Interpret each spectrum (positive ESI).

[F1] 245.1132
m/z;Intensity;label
70.0651;0.26;C4H8N+
84.0444;0.12;C4H6NO+
116.0705;1.00;C5H10NO2+
130.0499;0.07;C5H8NO3+
199.1077;0.04;
202.0777;0.03;
228.0866;0.28;C10H14NO5+
245.1131;0.13;C10H17N2O5+ (precursor)
Identity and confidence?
Tentatively gamma-Glutamylproline, NC(CCC(=O)N1CCCC1C(=O)O)C(=O)O (C10H16N2O5, [M+H]+). Likely class: Carboxylic acids and derivatives. Elutes at 1.0 min.
Structure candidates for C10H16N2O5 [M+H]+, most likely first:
  62% gamma-Glutamylproline, NC(CCC(=O)N1CCCC1C(=O)O)C(=O)O
  4% Glu-Pro, NC(CCC(=O)O)C(=O)N1CCCC1C(=O)O
  34% none of these

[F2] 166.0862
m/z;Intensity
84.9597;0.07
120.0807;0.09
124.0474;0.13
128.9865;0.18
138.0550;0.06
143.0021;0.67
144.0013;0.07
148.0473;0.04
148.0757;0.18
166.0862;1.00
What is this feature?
Tentative composition C9H12NO2+. Elutes at 1.1 min.

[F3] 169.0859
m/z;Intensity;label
43.0178;0.12;C2H3O+
81.0698;0.35;C6H9+
109.0646;1.00;C7H9O+
111.0439;0.13;C6H7O2+
123.0803;0.46;
131.9816;0.13;
144.9973;0.25;
145.9972;0.45;
146.9933;0.12;
169.0857;0.28;C9H13O3+ (precursor)
Annotation?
C9H13O3+; most likely C9H12O3 as [M+H]+. No structure assigned. Elutes at 1.1 min.
Structure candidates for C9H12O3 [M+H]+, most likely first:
  27% 3-methyl-2-(3-oxobutyl)-2H-furan-5-one, CC(=O)CCC1OC(=O)C=C1C
  14% 3,5-dimethyl-5-(2-oxopropyl)furan-2-one, CC(=O)CC1(C)C=C(C)C(=O)O1
  5% CC(=O)CCC1=C(C)COC1=O (in silico)
  54% none of these

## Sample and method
Source given for the study: environmental samples
Run details: method: laboratory 19; extract: PPL solid-phase extraction; material: algae extract
Data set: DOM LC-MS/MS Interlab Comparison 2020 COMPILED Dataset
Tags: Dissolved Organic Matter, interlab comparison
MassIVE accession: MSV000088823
